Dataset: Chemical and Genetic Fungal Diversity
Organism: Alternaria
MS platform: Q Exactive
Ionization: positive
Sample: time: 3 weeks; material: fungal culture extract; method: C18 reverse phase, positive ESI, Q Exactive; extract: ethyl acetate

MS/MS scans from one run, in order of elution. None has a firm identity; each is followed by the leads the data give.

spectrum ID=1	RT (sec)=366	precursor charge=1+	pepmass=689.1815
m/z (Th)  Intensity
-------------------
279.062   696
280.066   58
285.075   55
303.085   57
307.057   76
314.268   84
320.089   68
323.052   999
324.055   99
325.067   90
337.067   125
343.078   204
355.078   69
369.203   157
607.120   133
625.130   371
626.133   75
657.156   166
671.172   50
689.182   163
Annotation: Peaks explained: 323.052 C16H12NaO6+, 279.062 C15H12NaO4+. Ion formula probably C34H34NaO14+. Estimated probability 0.83.

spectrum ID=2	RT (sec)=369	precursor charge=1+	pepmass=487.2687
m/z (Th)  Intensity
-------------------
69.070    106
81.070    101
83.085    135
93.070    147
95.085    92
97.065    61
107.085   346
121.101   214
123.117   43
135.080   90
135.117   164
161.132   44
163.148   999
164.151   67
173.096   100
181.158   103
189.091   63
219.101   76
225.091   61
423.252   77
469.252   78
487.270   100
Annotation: Likely formula C28H38O7 ([M+H]+, ion C28H39O7+). Estimated probability 0.78.

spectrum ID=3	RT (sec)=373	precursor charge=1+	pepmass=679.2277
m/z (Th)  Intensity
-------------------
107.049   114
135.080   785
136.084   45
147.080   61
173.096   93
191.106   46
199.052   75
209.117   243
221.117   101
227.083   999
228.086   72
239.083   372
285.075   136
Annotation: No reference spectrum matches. No formula scored well. Small ions: 135.080 C9H11O+, 107.049 C7H7O+.

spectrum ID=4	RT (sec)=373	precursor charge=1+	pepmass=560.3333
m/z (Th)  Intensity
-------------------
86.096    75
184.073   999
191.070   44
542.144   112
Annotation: Probably PC 20:3, C28H50NO8P, as [M+H]+. Estimated probability 0.76.

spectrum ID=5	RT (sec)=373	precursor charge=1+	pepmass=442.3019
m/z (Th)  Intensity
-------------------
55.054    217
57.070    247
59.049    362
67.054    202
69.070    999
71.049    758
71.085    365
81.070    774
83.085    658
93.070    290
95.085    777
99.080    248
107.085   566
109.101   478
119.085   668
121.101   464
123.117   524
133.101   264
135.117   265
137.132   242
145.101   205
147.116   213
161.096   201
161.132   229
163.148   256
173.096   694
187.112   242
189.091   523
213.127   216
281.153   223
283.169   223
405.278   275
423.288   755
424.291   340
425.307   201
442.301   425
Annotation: Ion formula probably C28H41O4+. The selected precursor is its M+1 isotope peak. Estimated probability 0.69.

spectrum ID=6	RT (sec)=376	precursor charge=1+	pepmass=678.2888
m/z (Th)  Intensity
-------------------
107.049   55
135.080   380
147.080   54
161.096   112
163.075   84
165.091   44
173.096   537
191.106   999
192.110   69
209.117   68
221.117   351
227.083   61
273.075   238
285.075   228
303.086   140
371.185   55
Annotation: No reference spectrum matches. No formula scored well. Small ions: 135.080 C9H11O+, 107.049 C7H7O+.

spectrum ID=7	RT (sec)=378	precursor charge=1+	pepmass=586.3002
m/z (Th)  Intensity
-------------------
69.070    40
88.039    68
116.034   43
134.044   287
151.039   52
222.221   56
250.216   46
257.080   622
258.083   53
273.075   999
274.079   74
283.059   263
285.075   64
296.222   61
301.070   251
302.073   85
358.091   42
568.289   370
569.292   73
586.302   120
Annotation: Ion formula probably C32H44NO9+. Estimated probability 0.57.

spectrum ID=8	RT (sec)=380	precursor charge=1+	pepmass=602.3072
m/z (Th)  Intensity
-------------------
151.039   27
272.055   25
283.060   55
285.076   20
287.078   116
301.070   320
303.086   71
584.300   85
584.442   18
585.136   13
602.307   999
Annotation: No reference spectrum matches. Candidate ion formulas, none certain: C31H44N3O9+ (score 0.12, explains 82%).

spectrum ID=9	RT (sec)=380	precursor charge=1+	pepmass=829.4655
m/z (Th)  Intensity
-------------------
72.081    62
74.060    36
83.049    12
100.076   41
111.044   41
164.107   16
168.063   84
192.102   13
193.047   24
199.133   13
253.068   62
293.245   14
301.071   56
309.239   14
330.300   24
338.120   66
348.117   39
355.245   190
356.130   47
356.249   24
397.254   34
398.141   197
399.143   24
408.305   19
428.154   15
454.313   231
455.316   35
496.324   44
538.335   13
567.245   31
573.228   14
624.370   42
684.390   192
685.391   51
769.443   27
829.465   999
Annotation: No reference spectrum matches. No formula scored well. Mass differences fit C2H4O2 to 769.443. Small ions: 164.107 C10H14NO+, 111.044 C6H7O2+, 100.076 C5H10NO+, 74.060 C3H8NO+, 72.081 C4H10N+.

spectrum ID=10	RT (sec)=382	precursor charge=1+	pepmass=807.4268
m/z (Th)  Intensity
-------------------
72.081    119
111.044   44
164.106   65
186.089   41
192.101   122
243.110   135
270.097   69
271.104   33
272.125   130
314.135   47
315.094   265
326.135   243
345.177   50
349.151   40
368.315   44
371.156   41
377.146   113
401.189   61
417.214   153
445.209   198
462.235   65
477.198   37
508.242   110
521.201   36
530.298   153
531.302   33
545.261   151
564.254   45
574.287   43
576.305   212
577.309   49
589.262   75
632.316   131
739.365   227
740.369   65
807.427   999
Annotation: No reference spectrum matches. No formula scored well. Mass differences fit C5H8 to 739.365. Small ions: 164.106 C10H14NO+, 111.044 C6H7O2+, 72.081 C4H10N+.

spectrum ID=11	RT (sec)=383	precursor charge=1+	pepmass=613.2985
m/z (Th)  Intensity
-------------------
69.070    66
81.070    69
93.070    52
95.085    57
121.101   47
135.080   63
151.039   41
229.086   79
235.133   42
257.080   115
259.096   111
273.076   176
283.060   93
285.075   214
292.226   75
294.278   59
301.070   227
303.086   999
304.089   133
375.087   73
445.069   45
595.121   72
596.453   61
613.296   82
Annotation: Fragment formulas: 303.086 C16H15O6+, 301.070 C16H13O6+, 285.075 C16H13O5+, 273.076 C15H13O5+. Ion formula probably C34H45O10+. Estimated probability 0.83.

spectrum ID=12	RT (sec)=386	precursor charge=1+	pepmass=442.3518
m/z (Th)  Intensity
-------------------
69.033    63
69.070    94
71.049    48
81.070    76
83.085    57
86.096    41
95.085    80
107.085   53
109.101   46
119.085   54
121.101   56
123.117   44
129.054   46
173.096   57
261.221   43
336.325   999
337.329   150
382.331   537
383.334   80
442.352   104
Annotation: Likely formula C25H47NO5 ([M+H]+, ion C25H48NO5+). Estimated probability 0.84.

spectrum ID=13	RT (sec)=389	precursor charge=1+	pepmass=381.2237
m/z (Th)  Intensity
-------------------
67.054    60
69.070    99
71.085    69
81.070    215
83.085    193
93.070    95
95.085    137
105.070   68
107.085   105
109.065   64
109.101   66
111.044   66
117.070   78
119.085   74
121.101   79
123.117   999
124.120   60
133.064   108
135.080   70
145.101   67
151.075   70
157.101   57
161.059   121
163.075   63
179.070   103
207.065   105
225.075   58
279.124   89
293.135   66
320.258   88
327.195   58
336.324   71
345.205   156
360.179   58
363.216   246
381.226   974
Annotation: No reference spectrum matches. Candidate ion formulas, none certain: C19H34NaO6+ (score 0.57, explains 76%). The first would be C19H34O6 as [M+Na]+. Small ions: 123.117 C9H15+, 107.085 C8H11+, 95.085 C7H11+, 83.085 C6H11+, 81.070 C6H9+.

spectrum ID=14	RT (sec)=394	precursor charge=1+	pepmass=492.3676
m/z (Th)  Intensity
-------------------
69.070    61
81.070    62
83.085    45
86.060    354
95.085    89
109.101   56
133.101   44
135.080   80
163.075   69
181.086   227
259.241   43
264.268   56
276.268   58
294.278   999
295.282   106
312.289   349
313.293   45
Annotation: Fragments: 312.289 C19H38NO2+, 294.278 C19H36NO+, 86.060 C4H8NO+. Ion formula probably C29H50NO5+. Estimated probability 0.83.

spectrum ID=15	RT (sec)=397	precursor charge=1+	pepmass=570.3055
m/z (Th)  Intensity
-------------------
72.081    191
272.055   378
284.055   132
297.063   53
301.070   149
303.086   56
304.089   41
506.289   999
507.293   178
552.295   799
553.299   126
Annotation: Ion formula probably C32H44NO8+. Estimated probability 0.63.

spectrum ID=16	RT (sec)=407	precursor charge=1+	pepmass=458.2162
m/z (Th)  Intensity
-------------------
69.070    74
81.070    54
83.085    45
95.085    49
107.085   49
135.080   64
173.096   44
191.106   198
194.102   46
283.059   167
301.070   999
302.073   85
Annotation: Ion formula probably C25H32NO7+. Estimated probability 0.89.
